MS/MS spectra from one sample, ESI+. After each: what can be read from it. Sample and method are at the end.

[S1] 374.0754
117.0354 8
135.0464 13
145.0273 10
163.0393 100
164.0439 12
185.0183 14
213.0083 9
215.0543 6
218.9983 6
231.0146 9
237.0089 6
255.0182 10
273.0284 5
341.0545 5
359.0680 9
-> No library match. No formula scored well. Retention 2.1 min.

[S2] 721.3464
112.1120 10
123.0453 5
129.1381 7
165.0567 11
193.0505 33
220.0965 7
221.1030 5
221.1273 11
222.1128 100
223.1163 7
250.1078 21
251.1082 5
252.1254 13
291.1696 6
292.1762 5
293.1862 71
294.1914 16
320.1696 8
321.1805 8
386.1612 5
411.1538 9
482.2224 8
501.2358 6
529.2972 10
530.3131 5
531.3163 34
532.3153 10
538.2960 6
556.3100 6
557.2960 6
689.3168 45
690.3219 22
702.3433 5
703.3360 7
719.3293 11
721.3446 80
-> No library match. Ranked ion formulas (unconfirmed): C43H49N2O8+ (score 0.17, explains 100%). Mass differences fit CH4O to 689.3168. Small ions: 129.1381 C7H17N2+, 123.0453 C7H7O2+, 112.1120 C7H14N+. Retention 2.9 min.

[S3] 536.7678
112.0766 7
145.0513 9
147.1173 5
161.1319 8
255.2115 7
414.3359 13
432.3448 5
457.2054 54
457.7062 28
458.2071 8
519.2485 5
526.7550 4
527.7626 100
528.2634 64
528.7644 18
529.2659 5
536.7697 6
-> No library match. No formula scored well. Small ions: 147.1173 C11H15+, 112.0766 C6H10NO+. Retention 3.0 min.

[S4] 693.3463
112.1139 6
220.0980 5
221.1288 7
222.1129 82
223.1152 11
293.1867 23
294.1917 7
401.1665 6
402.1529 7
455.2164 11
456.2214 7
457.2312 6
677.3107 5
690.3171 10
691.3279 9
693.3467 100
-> Likely O=C(C=Cc1ccc(O)c(O)c1)NCCCN(CCCCNCCCNC(=O)CCc1ccc(O)c(O)c1)C(=O)CCc1ccc(O)c(O)c1 (C37H48N4O9, [M+H]+). Class: Phenols. Estimated probability 0.73. Retention 2.5 min.
Candidates for C37H48N4O9 [M+H]+, with the chance of each: O=C(C=Cc1ccc(O)c(O)c1)NCCCN(CCCCNCCCNC(=O)CCc1ccc(O)c(O)c1)C(=O)CCc1ccc(O)c(O)c1, p=0.73 | something else, p=0.27
Annotated peaks: 220.0980 = C12H14NO3+ | 221.1288 = C12H17N2O2+ | 222.1129 = C12H16NO3+ | 293.1867 = C16H25N2O3+ | 401.1665 = C16H25N4O8+ | 456.2214 = C22H34NO9+ | 693.3467 = precursor

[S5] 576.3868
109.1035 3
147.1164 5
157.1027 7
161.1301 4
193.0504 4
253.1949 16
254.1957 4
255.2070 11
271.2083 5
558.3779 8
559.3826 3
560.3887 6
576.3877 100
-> Composition C33H54NO7+; not identified further. A better scan would help confirm this. Retention 3.2 min.

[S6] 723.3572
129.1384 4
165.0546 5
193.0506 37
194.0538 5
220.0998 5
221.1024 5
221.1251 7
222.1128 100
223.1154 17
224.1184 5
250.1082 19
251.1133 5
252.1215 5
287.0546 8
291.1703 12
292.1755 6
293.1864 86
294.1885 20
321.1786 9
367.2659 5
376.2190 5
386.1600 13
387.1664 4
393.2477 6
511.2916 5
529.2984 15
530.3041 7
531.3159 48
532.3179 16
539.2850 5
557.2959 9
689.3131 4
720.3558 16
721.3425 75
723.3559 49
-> Best ion formula, uncertain: C38H51N4O10+. Estimated probability 0.65. Retention 2.9 min.
Annotated peaks: 129.1384 = C7H17N2+ | 165.0546 = C9H9O3+ | 221.1251 = C7H17N4O4+ | 222.1128 = C12H16NO3+ | 250.1082 = C13H16NO4+ | 291.1703 = C16H23N2O3+ | 293.1864 = C16H25N2O3+ | 386.1600 = C21H24NO6+ | 557.2959 = C29H41N4O7+ | 689.3131 = C37H45N4O9+ loss of CH6O | 723.3559 = precursor

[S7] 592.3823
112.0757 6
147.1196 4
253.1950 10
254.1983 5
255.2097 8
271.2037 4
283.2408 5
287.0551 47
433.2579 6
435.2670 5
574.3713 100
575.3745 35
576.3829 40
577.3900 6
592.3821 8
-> C33H54NO8+; most likely C33H53NO8 as [M+H]+. No structure assigned. Class: Steroids and steroid derivatives. Estimated probability 0.83. Retention 3.0 min.
Candidates for C33H53NO8 [M+H]+, with the chance of each: CC1CNC2(OC3CC4C5CC=C6CC(OC7OC(CO)C(O)C(O)C7O)CCC6(C)C5CCC4(C)C3C2C)C(O)C1 (in silico), p=0.11 | something else, p=0.89
Annotated peaks: 112.0757 = C6H10NO+ | 253.1950 = C19H25+ | 255.2097 = C19H27+ | 271.2037 = C19H27O+ | 283.2408 = C21H31+ | 287.0551 = C15H11O6+ | 433.2579 = C25H37O6+ | 574.3713 = C33H52NO7+ loss of H2O | 592.3821 = precursor

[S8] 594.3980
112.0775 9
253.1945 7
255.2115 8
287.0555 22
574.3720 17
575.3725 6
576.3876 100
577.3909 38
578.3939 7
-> Best ion formula, uncertain: C33H56NO8+. Class: Steroids and steroid derivatives. Estimated probability 0.85. Retention 3.0 min.
Annotated peaks: 253.1945 = C19H25+ | 255.2115 = C19H27+ | 287.0555 = C15H11O6+ | 576.3876 = C33H54NO7+ loss of H2O

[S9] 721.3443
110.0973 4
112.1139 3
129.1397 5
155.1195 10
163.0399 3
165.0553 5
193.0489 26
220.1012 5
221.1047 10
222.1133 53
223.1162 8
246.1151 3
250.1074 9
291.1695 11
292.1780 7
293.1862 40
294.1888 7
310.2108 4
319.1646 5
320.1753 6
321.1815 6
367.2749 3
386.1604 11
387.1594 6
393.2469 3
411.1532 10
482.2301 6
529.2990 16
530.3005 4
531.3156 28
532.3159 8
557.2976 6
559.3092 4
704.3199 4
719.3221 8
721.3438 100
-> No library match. Ranked ion formulas (unconfirmed): C38H49N4O10+ (score 0.16, explains 91%). Small ions: 129.1397 C7H17N2+, 110.0973 C7H12N+. Retention 2.9 min.

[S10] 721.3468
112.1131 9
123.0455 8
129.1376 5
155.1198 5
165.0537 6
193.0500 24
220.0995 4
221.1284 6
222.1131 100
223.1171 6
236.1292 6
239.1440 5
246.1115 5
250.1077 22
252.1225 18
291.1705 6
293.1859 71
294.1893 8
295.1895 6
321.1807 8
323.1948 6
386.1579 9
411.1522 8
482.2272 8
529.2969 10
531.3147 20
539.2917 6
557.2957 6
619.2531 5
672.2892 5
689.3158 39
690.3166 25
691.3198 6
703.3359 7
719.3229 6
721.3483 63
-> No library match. Ranked ion formulas (unconfirmed): C43H49N2O8+ (score 0.17, explains 97%). Small ions: 112.1131 C7H14N+. Retention 2.8 min.

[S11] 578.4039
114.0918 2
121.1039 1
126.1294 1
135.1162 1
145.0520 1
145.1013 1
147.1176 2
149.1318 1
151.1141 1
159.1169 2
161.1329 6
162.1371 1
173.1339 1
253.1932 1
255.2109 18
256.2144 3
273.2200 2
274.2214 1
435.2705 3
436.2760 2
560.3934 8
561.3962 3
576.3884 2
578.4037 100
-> [M+H]+ of C33H55NO7; probably CC1CCC2(NC1)OC1CC3C4CCC5CC(OC6OC(CO)C(O)C(O)C6O)CCC5(C)C4CCC3(C)C1C2C or a near isomer. Class: Steroids and steroid derivatives. Estimated probability 0.71. Retention 3.2 min.
Candidates for C33H55NO7 [M+H]+, with the chance of each: CC1CCC2(NC1)OC1CC3C4CCC5CC(OC6OC(CO)C(O)C(O)C6O)CCC5(C)C4CCC3(C)C1C2C, p=0.71 | something else, p=0.29
Annotated peaks: 114.0918 = C6H12NO+ | 135.1162 = C10H15+ | 145.1013 = C11H13+ | 147.1176 = C11H15+ | 149.1318 = C11H17+ | 159.1169 = C12H15+ | 161.1329 = C12H17+ | 253.1932 = C19H25+ | 255.2109 = C19H27+ | 273.2200 = C19H29O+ | 435.2705 = C25H39O6+ | 560.3934 = C33H54NO6+ loss of H2O | 578.4037 = precursor

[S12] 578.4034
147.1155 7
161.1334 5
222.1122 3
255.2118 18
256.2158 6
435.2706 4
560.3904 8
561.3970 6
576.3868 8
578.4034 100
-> Tentatively CC1CCC2(NC1)OC1CC3C4CCC5CC(OC6OC(CO)C(O)C(O)C6O)CCC5(C)C4CCC3(C)C1C2C or a related isomer (C33H55NO7, [M+H]+). Class: Steroids and steroid derivatives. Estimated probability 0.52. Retention 3.2 min.
Candidates for C33H55NO7 [M+H]+, with the chance of each: CC1CCC2(NC1)OC1CC3C4CCC5CC(OC6OC(CO)C(O)C(O)C6O)CCC5(C)C4CCC3(C)C1C2C, p=0.46 | Capsicastrine, CC1CCC(C(C)C2C(O)CC3C4CC=C5CC(OC6OC(CO)C(O)C(O)C6O)CCC5(C)C4CCC32C)NC1, p=0.06 | something else, p=0.48
Annotated peaks: 147.1155 = C11H15+ | 161.1334 = C12H17+ | 222.1122 = C12H16NO3+ | 255.2118 = C19H27+ | 435.2706 = C25H39O6+ | 560.3904 = C33H54NO6+ loss of H2O | 578.4034 = precursor

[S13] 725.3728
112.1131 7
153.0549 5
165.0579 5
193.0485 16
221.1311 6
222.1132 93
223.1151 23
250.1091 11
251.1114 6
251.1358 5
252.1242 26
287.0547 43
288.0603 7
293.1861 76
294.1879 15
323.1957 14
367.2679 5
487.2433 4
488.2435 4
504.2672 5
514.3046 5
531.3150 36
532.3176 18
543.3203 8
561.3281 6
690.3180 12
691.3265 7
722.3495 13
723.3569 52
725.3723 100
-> Best ion formula, uncertain: C38H53N4O10+. Estimated probability 0.55. Retention 2.9 min.
Annotated peaks: 112.1131 = C7H14N+ | 153.0549 = C8H9O3+ | 193.0485 = C10H9O4+ | 221.1311 = C17H17+ | 222.1132 = C12H16NO3+ | 250.1091 = C13H16NO4+ | 251.1114 = C10H19O7+ | 251.1358 = C8H19N4O5+ | 252.1242 = C13H18NO4+ | 293.1861 = C16H25N2O3+ | 323.1957 = C17H27N2O4+ | 488.2435 = C30H34NO5+ | 725.3723 = precursor

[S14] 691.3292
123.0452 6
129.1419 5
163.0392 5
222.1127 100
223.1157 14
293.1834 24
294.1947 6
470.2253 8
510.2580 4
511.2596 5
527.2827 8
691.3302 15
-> Best ion formula, uncertain: C37H47N4O9+. Estimated probability 0.70. Retention 2.9 min.
Candidates for C37H46N4O9 [M+H]+, with the chance of each: O=C(C=Cc1ccc(O)c(O)c1)NCCCN(CCCCNCCCNC(=O)CCc1ccc(O)c(O)c1)C(=O)C=Cc1ccc(O)c(O)c1 (in silico), p=0.15 | something else, p=0.85
Annotated peaks: 123.0452 = C7H7O2+ | 163.0392 = C9H7O3+ | 222.1127 = C12H16NO3+ | 294.1947 = C19H24N3+ | 510.2580 = C28H36N3O6+ | 511.2596 = C32H35N2O4+ | 691.3302 = precursor

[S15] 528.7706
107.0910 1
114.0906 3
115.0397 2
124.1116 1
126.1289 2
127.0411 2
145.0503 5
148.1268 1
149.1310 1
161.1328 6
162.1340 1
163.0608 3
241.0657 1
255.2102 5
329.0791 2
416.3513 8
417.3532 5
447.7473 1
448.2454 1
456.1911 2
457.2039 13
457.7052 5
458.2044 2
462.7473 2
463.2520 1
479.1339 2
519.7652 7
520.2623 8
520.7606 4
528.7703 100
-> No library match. No formula scored well. Small ions: 161.1328 C12H17+, 126.1289 C8H16N+. Retention 3.2 min.

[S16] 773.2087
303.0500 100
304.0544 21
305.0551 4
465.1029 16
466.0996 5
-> Tentatively CC1OC(OCC2OC(Oc3cc(O)c4c(=O)c(OC5OC(CO)C(O)C(O)C5O)c(-c5ccc(O)c(O)c5)oc4c3)C(O)C(O)C2O)C(O)C(O)C1O or a related isomer (C33H40O21, [M+H]+). Class: Flavonoids. Estimated probability 0.53. Retention 2.2 min.
Annotated peaks: 303.0500 = C15H11O7+ | 465.1029 = C21H21O12+

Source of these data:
Sample origin: Solanum lycopersicum
Mass spectrometer: maXis
Material: petiole
Method: maXis QTOF, C18, positive mode
Project: 3D Nightshade MaXis
